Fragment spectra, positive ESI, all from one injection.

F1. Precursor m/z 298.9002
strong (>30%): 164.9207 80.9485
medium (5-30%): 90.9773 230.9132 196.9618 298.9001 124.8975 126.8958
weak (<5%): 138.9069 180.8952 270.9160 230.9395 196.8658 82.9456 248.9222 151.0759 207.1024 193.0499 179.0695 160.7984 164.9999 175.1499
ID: Likely inorganic or metal-containing ion. Observed at 36 s.

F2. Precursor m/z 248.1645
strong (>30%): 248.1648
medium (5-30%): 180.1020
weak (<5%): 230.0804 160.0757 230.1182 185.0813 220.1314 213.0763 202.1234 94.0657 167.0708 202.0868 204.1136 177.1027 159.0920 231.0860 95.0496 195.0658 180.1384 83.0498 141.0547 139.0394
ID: The ion is C15H22NO2+. Observed at 128 s.

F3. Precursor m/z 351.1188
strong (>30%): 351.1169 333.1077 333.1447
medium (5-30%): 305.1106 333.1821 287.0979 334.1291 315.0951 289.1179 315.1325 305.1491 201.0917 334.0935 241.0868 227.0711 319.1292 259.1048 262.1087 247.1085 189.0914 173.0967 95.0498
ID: Best ion formula, uncertain: C16H19N2O7+. Another ion of the same compound would help confirm this. Observed at 138 s.

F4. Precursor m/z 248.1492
strong (>30%): 141.0547 199.0966 [C10H15O4+ (CH7NO lost)] 97.0653 [C6H9O+] 83.0862 [C6H11+] 109.0652 [C7H9O+]
medium (5-30%): 153.0911 [C9H13O2+ (C2H9NO3 lost)] 125.0964 [C8H13O+] 107.0860 [C8H11+] 181.0860 [C10H13O3+ (CH9NO2 lost)] 171.1018 [C9H15O3+ (C2H7NO2 lost)] 163.0753 [C10H11O2+ (CH11NO3 lost)]
weak (<5%): 111.0808 [C7H11O+] 153.0549 155.0703 216.1217 113.0965 93.0704 139.0751 95.0860 213.0757 135.0806 230.0807
ID: Ion C11H22NO5+, likely [M+NH4]+ of C11H18O5; structure open. Observed at 282 s.

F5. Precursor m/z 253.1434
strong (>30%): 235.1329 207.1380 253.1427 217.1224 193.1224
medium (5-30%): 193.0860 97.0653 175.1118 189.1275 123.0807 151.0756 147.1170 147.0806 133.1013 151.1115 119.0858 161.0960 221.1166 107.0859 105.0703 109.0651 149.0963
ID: Mass differences fit H2O to 235.1329, 2 H2O to 217.1224, CH2O2 to 207.1380, C2H4O2 to 193.1224. Fragments with one fitting formula: 149.0963 C10H13O+, 147.1170 C11H15+, 147.0806 C10H11O+, 123.0807 C8H11O+, 119.0858 C9H11+, 109.0651 C7H9O+, 107.0859 C8H11+, 105.0703 C8H9+, 97.0653 C6H9O+. No confident formula. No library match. Observed at 364 s.

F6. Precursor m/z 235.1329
strong (>30%): 152.0833 [C9H12O2+•] 235.1324 [C14H19O3+ (precursor)] 123.0807 [C8H11O+] 189.1273 [C13H17O+ (CH2O2 lost)]
medium (5-30%): 175.1116 [C12H15O+ (C2H4O2 lost)] 217.1220 177.0911 [C11H13O2+ (C3H6O lost)] 138.1041 151.0755 [C9H11O2+ (C5H8O lost)] 217.0859 137.0598 [C8H9O2+ (C6H10O lost)] 175.0753 [C11H11O2+ (C3H8O lost)] 189.0908 [C12H13O2+ (C2H6O lost)] 133.1013 161.0961 105.0703 [C8H9+] 147.0806 [C10H11O+ (C4H8O2 lost)] 119.0858 [C9H11+] 147.1169 [C11H15+ (C3H4O3 lost)] 107.0860 [C8H11+] 171.1169 [C13H15+ (CH2O2 + H2O lost)] 133.0652 [C9H9O+]
ID: Ion C14H19O3+, likely [M+H]+ of C14H18O3; structure open. Observed at 368 s.

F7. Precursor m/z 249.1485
strong (>30%): 249.1489 [C15H21O3+ (precursor)] 231.1364 189.1275 [C13H17O+ (C2H4O2 lost)]
medium (5-30%): 203.1065 [C13H15O2+ (C2H6O lost)] 175.0753 [C11H11O2+ (C4H10O lost)] 203.1431 [C14H19O+ (CH2O2 lost)] 161.0962 119.0859 [C9H11+] 189.0896 213.1275 [C15H17O+ (2 H2O lost)] 111.0445 [C6H7O2+] 145.1013 133.1014 147.0806 [C10H11O+] 157.1014 147.1167 [C11H15+] 175.1116 [C12H15O+ (C3H6O2 lost)] 105.0703 [C8H9+] 171.1171 [C13H15+ (C2H6O3 lost)] 185.1321 159.1170 [C12H15+ (C3H6O3 lost)] 95.0497 [C6H7O+]
ID: Ion C15H21O3+, likely [M+H]+ of C15H20O3; structure open. Observed at 404 s.

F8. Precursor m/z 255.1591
strong (>30%): 209.1537 [C13H21O2+ (CH2O2 lost)] 219.1381 [C14H19O2+ (2 H2O lost)]
medium (5-30%): 237.1484 [C14H21O3+ (H2O lost)] 191.1432 [C13H19O+ (CH2O2 + H2O lost)] 255.1592 [C14H23O4+ (precursor)] 165.1275 [C11H17O+ (C3H6O3 lost)] 95.0861 [C7H11+] 111.0445 [C6H7O2+] 121.1014 107.0860 [C8H11+] 135.0807 [C9H11O+] 195.1015 [C11H15O3+ (C3H8O lost)] 149.1327 [C11H17+] 81.0706 [C6H9+] 201.1275 [C14H17O+ (3 H2O lost)] 173.1328 [C13H17+ (CH6O4 lost)] 159.1170 [C12H15+ (C2H8O4 lost)] 183.1167 [C14H15+ (H8O4 lost)] 93.0705 [C7H9+] 149.0962 [C10H13O+] 119.0859 [C9H11+] 145.1013
ID: Ion C14H23O4+, likely [M+H]+ of C14H22O4; structure open. Observed at 417 s.

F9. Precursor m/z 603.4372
strong (>30%): 603.4373 [C35H59N2O6+ (precursor)] 585.4264
medium (5-30%): 264.2323 [C17H30NO+] 246.2218 [C17H28N+] 567.4159
weak (<5%): 140.1070 [C8H14NO+] 508.3788 [C30H52O6+•] 526.3884 96.0813 [C6H10N+] 153.1147 133.1012 166.1232 [C10H16NO+] 136.1123 [C9H14N+] 107.0858 262.2165 357.1806 245.1540 119.0858 105.0702 122.0964 145.1017 157.1014
ID: The ion is C35H59N2O6+. Observed at 422 s.

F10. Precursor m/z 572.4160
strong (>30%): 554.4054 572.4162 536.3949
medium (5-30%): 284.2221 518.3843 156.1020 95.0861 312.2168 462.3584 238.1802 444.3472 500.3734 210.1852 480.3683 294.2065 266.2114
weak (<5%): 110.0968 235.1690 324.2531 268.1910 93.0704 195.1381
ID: Ion C31H58NO8+, likely [M+H]+ of C31H57NO8; structure open. Observed at 426 s.

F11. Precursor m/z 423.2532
strong (>30%): 423.2545 [C27H35O4+ (precursor)] 391.2227
medium (5-30%): 145.1012 107.0860 [C8H11+] 93.0705 [C7H9+] 119.0858 [C9H11+] 157.1013 105.0703 [C8H9+] 197.1325 [C15H17+] 151.0756 [C9H11O2+] 143.0856 [C11H11+] 165.0912 [C10H13O2+] 135.0805 [C9H11O+] 169.1010 [C13H13+] 95.0860 [C7H11+] 109.0651 [C7H9O+] 121.1013 123.0807 [C8H11O+] 133.1015 81.0706 [C6H9+] 159.1170 [C12H15+] 131.0859 [C10H11+]
ID: The ion is C27H35O4+. Observed at 490 s.

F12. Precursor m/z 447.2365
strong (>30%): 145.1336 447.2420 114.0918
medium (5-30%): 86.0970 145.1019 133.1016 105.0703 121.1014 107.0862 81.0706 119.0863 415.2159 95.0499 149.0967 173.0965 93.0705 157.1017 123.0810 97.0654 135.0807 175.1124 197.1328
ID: Fragments with one fitting formula: 149.0967 C10H13O+, 145.1336 C7H17N2O+, 135.0807 C9H11O+, 123.0810 C8H11O+, 119.0863 C9H11+, 114.0918 C6H12NO+, 107.0862 C8H11+, 105.0703 C8H9+, 97.0654 C6H9O+, 95.0499 C6H7O+, 93.0705 C7H9+, 86.0970 C5H12N+, 81.0706 C6H9+. Possible markers: 86.0970 (leucine or isoleucine immonium). No confident formula. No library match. Observed at 505 s.

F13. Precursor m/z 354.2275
strong (>30%): 305.1744 109.0653 [C7H9O+] 165.0911 [C10H13O2+] 151.0756 [C9H11O2+] 263.1642 [C16H23O3+ (C3H9NO2 lost)] 245.1537 [C16H21O2+] 111.0808 [C7H11O+] 205.1223 [C13H17O2+] 319.1908 [C19H27O4+ (H2O + NH3 lost)]
medium (5-30%): 247.1331 337.1647 187.1119 [C13H15O+] 167.0704 [C9H11O3+] 319.1539 287.1648 [C18H23O3+ (CH9NO2 lost)] 107.0860 [C8H11+] 121.1015 337.2384 145.1013 337.2007 159.1173 [C12H15+] 123.0809 [C8H11O+]
ID: Ion C19H32NO5+, likely [M+NH4]+ of C19H28O5; structure open. Observed at 516 s.

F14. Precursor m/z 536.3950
strong (>30%): 536.3959 [C31H54NO6+ (precursor)]
medium (5-30%): 462.3577 107.0859 [C8H11+] 518.3859 [C31H52NO5+ (H2O lost)] 93.0706 [C7H9+] 95.0862 [C7H11+] 109.1017 [C8H13+] 119.0860 [C9H11+] 135.1171 [C10H15+] 145.1023 133.1017 95.0498 [C6H7O+] 81.0706 [C6H9+] 159.1173 [C12H15+] 149.0965 [C10H13O+] 105.0703 [C8H9+] 109.0653 [C7H9O+] 156.1023 [C8H14NO2+] 123.0811 [C8H11O+] 143.0861 [C11H11+] 131.0856 [C10H11+] 205.1227 [C13H17O2+]
ID: The ion is C31H54NO6+. Observed at 522 s.

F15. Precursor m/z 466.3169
strong (>30%): 109.1016 [C8H13+] 430.2953 159.1170 [C12H15+] 135.1170 [C10H15+] 187.1481 [C14H19+] 161.1326 [C12H17+] 121.1015 107.0860 [C8H11+] 147.1171 [C11H15+] 133.1013 95.0860 [C7H11+] 173.1328 [C13H17+] 145.1014 106.0503 [C3H8NO3+] 175.1483 [C13H19+] 119.0858 [C9H11+] 93.0704 [C7H9+] 243.2109 [C18H27+] 105.0703 [C8H9+] 149.1327 [C11H17+] 81.0706 [C6H9+] 84.0813 [C5H10N+]
ID: Ion C26H44NO6+, likely [M+H]+ of C26H43NO6; structure open. Observed at 523 s.

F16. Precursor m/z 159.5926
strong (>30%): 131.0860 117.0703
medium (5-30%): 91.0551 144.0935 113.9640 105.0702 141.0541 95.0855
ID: No confident formula. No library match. Observed at 569 s.

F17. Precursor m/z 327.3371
strong (>30%): 156.1749 [C10H22N+] 327.3373 [C20H43N2O+ (precursor)]
medium (5-30%): 133.1015 107.0861 [C8H11+] 95.0862 [C7H11+] 93.0704 [C7H9+] 119.0860 [C9H11+] 81.0706 [C6H9+] 145.1009 171.1173 157.1014 309.1854 105.0702 [C8H9+] 121.1017 109.0653 [C7H9O+] 159.1170 281.1535 195.1172 309.1485 135.0809 109.1016 [C8H13+] 173.0965
ID: Best ion formula, uncertain: C20H43N2O+. This spectrum alone may not be enough to confirm it. Observed at 582 s.

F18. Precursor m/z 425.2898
strong (>30%): 109.1016 [C8H13+] 389.2700 [C24H37O4+ (2 H2O lost)] 321.2062 95.0497 [C6H7O+] 159.1170 [C12H15+] 155.0705 [C8H11O3+] 95.0861 [C7H11+] 93.0704 [C7H9+] 81.0706 [C6H9+] 107.0860 [C8H11+] 83.0498 [C5H7O+] 121.1013 109.0652 [C7H9O+] 123.1172 [C9H15+] 133.1014
medium (5-30%): 145.1014 119.0859 [C9H11+] 105.0703 [C8H9+] 193.1588 [C13H21O+] 135.1171 [C10H15+] 151.1121 [C10H15O+] 131.0860 [C10H11+]
ID: Ion C24H41O6+, likely [M+H]+ of C24H40O6; structure open. Observed at 613 s.

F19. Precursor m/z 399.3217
strong (>30%): 270.1699 130.0500 [C5H8NO3+] 228.1956 228.1600 [C12H22NO3+] 130.0864 [C6H12NO2+]
medium (5-30%): 226.1803 [C13H24NO2+] 142.1591 [C9H20N+] 252.1600 296.2955 [C19H38NO+] 145.1015 107.0861 [C8H11+] 93.0704 [C7H9+] 109.1014 [C8H13+] 95.0860 [C7H11+] 121.1016 119.0858 [C9H11+] 313.3215 [C19H41N2O+ (C3H2O3 lost)] 154.1591 [C10H20N+] 184.1698 [C11H22NO+] 105.0704 [C8H9+] 155.1069 [C9H15O2+] 109.0654 [C7H9O+]
ID: Ion C22H43N2O4+, likely [M+H]+ of C22H42N2O4; structure open. Observed at 620 s.

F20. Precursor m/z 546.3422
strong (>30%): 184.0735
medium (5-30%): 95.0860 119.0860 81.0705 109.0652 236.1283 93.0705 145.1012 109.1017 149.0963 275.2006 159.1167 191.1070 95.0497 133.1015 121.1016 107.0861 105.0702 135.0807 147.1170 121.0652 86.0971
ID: Candidate ion formulas, none certain: C31H48NO7+, score 0.80. Under C31H48NO7+: assigned ions: 275.2006 C18H27O2+, 236.1283 C13H18NO3+, 191.1070 C12H15O2+, 159.1167 C12H15+, 149.0963 C10H13O+, 147.1170 C11H15+, 135.0807 C9H11O+, 121.0652 C8H9O+, 119.0860 C9H11+, 109.1017 C8H13+, 109.0652 C7H9O+, 107.0861 C8H11+, 105.0702 C8H9+, 95.0860 C7H11+, 95.0497 C6H7O+, 93.0705 C7H9+, 86.0971 C5H12N+, 81.0705 C6H9+. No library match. Observed at 626 s.

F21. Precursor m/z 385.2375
strong (>30%): 214.1803 116.0710 311.1653 [C20H23O3+ (C4H10O lost)]
medium (5-30%): 107.0860 [C8H11+] 81.0706 [C6H9+] 133.1015 95.0862 [C7H11+] 119.0858 [C9H11+] 121.1017 145.1010 109.1017 [C8H13+] 93.0705 [C7H9+] 367.2269 157.1014 105.0704 [C8H9+] 123.0807 [C8H11O+] 95.0497 [C6H7O+] 175.1115 [C12H15O+] 109.0654 [C7H9O+] 171.1170 [C13H15+] 135.0802 [C9H11O+] 97.0655 [C6H9O+]
ID: Best ion formula, uncertain: C24H33O4+. Observed at 629 s.
Chance of each structure for C24H32O4 [M+H]+: Etynodiol diacetate, C#CC1(OC(C)=O)CCC2C3CCC4=CC(OC(C)=O)CCC4C3CCC21C 18% | Resibufogenin, CC12CCC(O)CC1CCC1C2CCC2(C)C(c3ccc(=O)oc3)CC3OC312 5% | something else 77%

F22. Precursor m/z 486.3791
strong (>30%): 121.0651 [C8H9O+] 89.0603 315.1802 133.0862 165.0911 [C10H13O2+] 85.1018 [C6H13+]
medium (5-30%): 143.0707 [C7H11O3+] 209.1174 [C12H17O3+] 93.0703 [C7H9+] 469.2754 319.2648 275.2385 147.0808 [C10H11O+] 469.3522 109.1018 [C8H13+] 95.0862 [C7H11+] 91.0548 [C7H7+] 83.0499 [C5H7O+] 177.1122 147.1175 [C11H15+] 81.0705 [C6H9+] 135.1172 [C10H15+]
ID: Ion C27H52NO6+, likely [M+NH4]+ of C27H48O6; structure open. Observed at 662 s.

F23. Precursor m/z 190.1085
strong (>30%): 149.0822 [C7H9N4+ (C2H3N lost)] 190.1085 [C9H12N5+ (precursor)]
medium (5-30%): 167.0555 80.0502 [C5H6N+] 150.0900 [C7H10N4+•] 122.0716 [C6H8N3+ (C3H4N2 lost)] 108.0562 [C5H6N3+ (C4H6N2 lost)] 149.0449 148.0867 [C8H10N3+ (CH2N2 lost)] 124.0872 [C6H10N3+ (C3H2N2 lost)] 173.0823 [C9H9N4+ (NH3 lost)] 163.0978 [C8H11N4+ (HCN lost)] 169.0349 110.0718 [C5H8N3+ (C4H4N2 lost)] 149.0237 81.0454 [C4H5N2+] 107.0607 [C6H7N2+ (C3H5N3 lost)] 147.0664 [C7H7N4+ (C2H5N lost)] 85.0402
weak (<5%): 151.0243 95.0609 [C5H7N2+ (C4H5N3 lost)] 132.0555 [C7H6N3+ (C2H6N2 lost)]
ID: Best ion formula, uncertain: C9H12N5+. Observed at 668 s.

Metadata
Source given for the study: environmental samples
Acquired on: Q Exactive
Preparation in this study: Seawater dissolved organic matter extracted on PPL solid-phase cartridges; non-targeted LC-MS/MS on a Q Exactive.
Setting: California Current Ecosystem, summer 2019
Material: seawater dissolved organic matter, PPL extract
Extract: PPL solid-phase extraction
Dataset: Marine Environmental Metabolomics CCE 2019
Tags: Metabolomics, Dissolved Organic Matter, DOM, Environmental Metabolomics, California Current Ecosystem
